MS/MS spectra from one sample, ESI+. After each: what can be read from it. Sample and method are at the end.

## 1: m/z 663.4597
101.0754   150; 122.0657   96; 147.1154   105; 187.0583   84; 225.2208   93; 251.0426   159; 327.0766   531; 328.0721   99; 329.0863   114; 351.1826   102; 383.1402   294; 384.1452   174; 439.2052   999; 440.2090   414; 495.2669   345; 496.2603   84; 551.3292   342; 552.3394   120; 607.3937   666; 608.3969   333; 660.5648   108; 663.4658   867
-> Precursor loses C4H8 to 607.3937. Formula: undetermined. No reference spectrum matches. Elutes at 9.6 min.

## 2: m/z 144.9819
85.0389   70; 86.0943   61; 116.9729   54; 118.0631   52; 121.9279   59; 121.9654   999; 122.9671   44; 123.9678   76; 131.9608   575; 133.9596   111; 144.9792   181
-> Reads as inorganic or metal-containing ion. Elutes at 9.2 min.

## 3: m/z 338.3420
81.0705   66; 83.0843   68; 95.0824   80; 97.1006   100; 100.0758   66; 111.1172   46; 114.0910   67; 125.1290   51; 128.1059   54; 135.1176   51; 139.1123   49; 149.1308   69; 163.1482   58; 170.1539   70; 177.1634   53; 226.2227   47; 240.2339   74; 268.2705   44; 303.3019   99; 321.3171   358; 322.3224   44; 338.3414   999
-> The ion is C22H44NO+. Elutes at 7.8 min.
Peak formulas, by exact mass: 338.3414: C22H44NO+ precursor; 303.3019: C22H39+; 177.1634: C13H21+; 170.1539: C10H20NO+; 163.1482: C12H19+; 149.1308: C11H17+; 139.1123: C9H15O+; 135.1176: C10H15+; 128.1059: C7H14NO+; 114.0910: C6H12NO+; 111.1172: C8H15+; 100.0758: C5H10NO+; 97.1006: C7H13+; 83.0843: C6H11+; 81.0705: C6H9+

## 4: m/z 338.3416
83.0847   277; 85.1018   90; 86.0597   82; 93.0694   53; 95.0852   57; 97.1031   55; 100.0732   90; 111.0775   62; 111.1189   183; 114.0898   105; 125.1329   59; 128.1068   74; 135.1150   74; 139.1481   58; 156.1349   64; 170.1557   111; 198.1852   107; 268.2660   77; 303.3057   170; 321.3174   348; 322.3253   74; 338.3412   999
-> The ion is C22H44NO+. Elutes at 7.7 min.

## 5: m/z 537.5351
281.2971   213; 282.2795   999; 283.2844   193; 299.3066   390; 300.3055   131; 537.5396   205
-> [M+H]+ of C34H68N2O2; a weak lead is N-[2-(hexadecanoylamino)ethyl]hexadecanamide, CCCCCCCCCCCCCCCC(=O)NCCNC(=O)CCCCCCCCCCCCCCC or something close to it. Elutes at 7.4 min.
Candidates for C34H68N2O2 [M+H]+, with the chance of each: N-[2-(hexadecanoylamino)ethyl]hexadecanamide, CCCCCCCCCCCCCCCC(=O)NCCNC(=O)CCCCCCCCCCCCCCC, p=67%; not listed, p=33%
Peak formulas, by exact mass: 537.5396: C34H69N2O2+ precursor; 299.3066: C18H39N2O+; 282.2795: C18H36NO+

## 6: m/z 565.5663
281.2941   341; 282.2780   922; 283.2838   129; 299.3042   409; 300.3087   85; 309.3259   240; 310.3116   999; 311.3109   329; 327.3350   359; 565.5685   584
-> [M+H]+ of C36H72N2O2; probably N-[2-(hexadecanoylamino)ethyl]octadecanamide, CCCCCCCCCCCCCCCCCC(=O)NCCNC(=O)CCCCCCCCCCCCCCC or a near isomer. Elutes at 9.5 min.
Candidates for C36H72N2O2 [M+H]+, with the chance of each: N-[2-(hexadecanoylamino)ethyl]octadecanamide, CCCCCCCCCCCCCCCCCC(=O)NCCNC(=O)CCCCCCCCCCCCCCC, p=72%; not listed, p=28%
Peak formulas, by exact mass: 565.5685: C36H73N2O2+ precursor; 327.3350: C20H43N2O+; 310.3116: C20H40NO+; 309.3259: C20H41N2+; 299.3042: C18H39N2O+; 282.2780: C18H36NO+; 281.2941: C18H37N2+

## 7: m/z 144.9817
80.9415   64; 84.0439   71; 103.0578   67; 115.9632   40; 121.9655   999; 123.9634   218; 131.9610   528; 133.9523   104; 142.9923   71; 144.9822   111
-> Reads as inorganic or metal-containing ion. Elutes at 9.2 min.

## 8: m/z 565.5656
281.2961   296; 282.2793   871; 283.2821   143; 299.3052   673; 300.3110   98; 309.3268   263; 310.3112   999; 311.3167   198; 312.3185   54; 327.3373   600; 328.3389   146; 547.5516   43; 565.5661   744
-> [M+H]+ of C36H72N2O2; probably N-[2-(hexadecanoylamino)ethyl]octadecanamide, CCCCCCCCCCCCCCCCCC(=O)NCCNC(=O)CCCCCCCCCCCCCCC or a near isomer. Likely class: Fatty Acyls. Elutes at 9.5 min.
Candidates for C36H72N2O2 [M+H]+, with the chance of each: N-[2-(hexadecanoylamino)ethyl]octadecanamide, CCCCCCCCCCCCCCCCCC(=O)NCCNC(=O)CCCCCCCCCCCCCCC, p=73%; not listed, p=27%
Peak formulas, by exact mass: 565.5661: C36H73N2O2+ precursor; 547.5516: C36H71N2O+; 327.3373: C20H43N2O+; 310.3112: C20H40NO+; 309.3268: C20H41N2+; 299.3052: C18H39N2O+; 282.2793: C18H36NO+; 281.2961: C18H37N2+

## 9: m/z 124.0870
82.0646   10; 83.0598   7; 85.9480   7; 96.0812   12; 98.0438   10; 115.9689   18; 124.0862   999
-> Ion formula probably C6H10N3+. Elutes at 9.7 min.

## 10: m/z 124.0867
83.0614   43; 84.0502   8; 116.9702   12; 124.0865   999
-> The ion is C6H10N3+. This scan alone may not settle the call. Elutes at 8.3 min.

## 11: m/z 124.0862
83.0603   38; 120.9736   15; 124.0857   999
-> The ion is C6H10N3+. This scan alone may not settle the call. Elutes at 8.0 min.
Peak formulas, by exact mass: 124.0857: C6H10N3+ precursor; 83.0603: C4H7N2+

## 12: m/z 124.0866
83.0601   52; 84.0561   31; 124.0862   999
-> The ion is C6H10N3+. This scan alone may not settle the call. Elutes at 7.9 min.
Peak formulas, by exact mass: 124.0862: C6H10N3+ precursor; 84.0561: C3H6N3+; 83.0601: C4H7N2+

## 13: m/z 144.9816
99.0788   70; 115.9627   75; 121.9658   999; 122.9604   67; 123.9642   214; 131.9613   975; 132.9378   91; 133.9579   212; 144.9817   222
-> Reads as inorganic or metal-containing ion. Elutes at 9.2 min.

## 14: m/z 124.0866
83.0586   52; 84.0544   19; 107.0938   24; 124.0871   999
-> The ion is C6H10N3+. This scan alone may not settle the call. Elutes at 8.5 min.

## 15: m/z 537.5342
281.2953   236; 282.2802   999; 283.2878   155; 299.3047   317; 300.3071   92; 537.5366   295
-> [M+H]+ of C34H68N2O2; a weak lead is N-[2-(hexadecanoylamino)ethyl]hexadecanamide, CCCCCCCCCCCCCCCC(=O)NCCNC(=O)CCCCCCCCCCCCCCC or something close to it. Elutes at 7.4 min.
Candidates for C34H68N2O2 [M+H]+, with the chance of each: N-[2-(hexadecanoylamino)ethyl]hexadecanamide, CCCCCCCCCCCCCCCC(=O)NCCNC(=O)CCCCCCCCCCCCCCC, p=67%; not listed, p=33%
Peak formulas, by exact mass: 537.5366: C34H69N2O2+ precursor; 299.3047: C18H39N2O+; 282.2802: C18H36NO+; 281.2953: C18H37N2+

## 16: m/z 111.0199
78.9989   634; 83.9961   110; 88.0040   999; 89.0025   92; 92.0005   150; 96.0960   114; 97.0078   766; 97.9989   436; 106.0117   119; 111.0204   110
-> Ion formula probably C2H8O3P+. This scan alone may not settle the call. Much of the strong signal is not assigned to this ion. Elutes at 8.8 min.

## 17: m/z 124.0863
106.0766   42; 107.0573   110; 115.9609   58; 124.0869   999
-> Ion formula probably C6H10N3+. Elutes at 7.4 min.

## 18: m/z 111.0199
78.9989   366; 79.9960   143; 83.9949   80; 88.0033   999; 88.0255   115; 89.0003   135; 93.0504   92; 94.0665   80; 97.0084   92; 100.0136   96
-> Ion formula probably C2H8O3P+. This scan alone may not settle the call. Much of the strong signal is not assigned to this ion. Elutes at 8.8 min.

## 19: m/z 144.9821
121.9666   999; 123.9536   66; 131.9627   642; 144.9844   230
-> Ion formula probably C5H2N2NaS+. This scan alone may not settle the call. Much of the strong signal is not assigned to this ion. Elutes at 9.3 min.

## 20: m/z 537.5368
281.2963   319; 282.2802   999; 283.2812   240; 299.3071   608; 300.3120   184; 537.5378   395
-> [M+H]+ of C34H68N2O2; a weak lead is N-[2-(hexadecanoylamino)ethyl]hexadecanamide, CCCCCCCCCCCCCCCC(=O)NCCNC(=O)CCCCCCCCCCCCCCC or something close to it. Elutes at 7.5 min.
Candidates for C34H68N2O2 [M+H]+, with the chance of each: N-[2-(hexadecanoylamino)ethyl]hexadecanamide, CCCCCCCCCCCCCCCC(=O)NCCNC(=O)CCCCCCCCCCCCCCC, p=67%; not listed, p=33%
Peak formulas, by exact mass: 537.5378: C34H69N2O2+ precursor; 299.3071: C18H39N2O+; 282.2802: C18H36NO+; 281.2963: C18H37N2+

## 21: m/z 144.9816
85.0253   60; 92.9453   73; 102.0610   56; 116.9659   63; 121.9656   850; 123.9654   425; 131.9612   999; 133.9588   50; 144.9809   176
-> Reads as inorganic or metal-containing ion. Elutes at 9.3 min.

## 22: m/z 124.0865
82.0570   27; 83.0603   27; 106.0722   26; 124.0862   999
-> The ion is C6H10N3+. Elutes at 8.1 min.

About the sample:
Source given for the study: Homo sapiens
Instrument: maXis
Study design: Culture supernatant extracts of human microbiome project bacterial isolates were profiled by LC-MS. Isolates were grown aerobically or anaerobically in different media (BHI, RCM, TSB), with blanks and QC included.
Sample: extract: SPE, 100% methanol elution; medium: brain heart infusion broth; strain: Streptococcus sp. OBRC6; method: C18 reverse phase, positive ESI, maXis Impact HD; material: culture supernatant; setting: aerobic
Study: HMP cultures full set
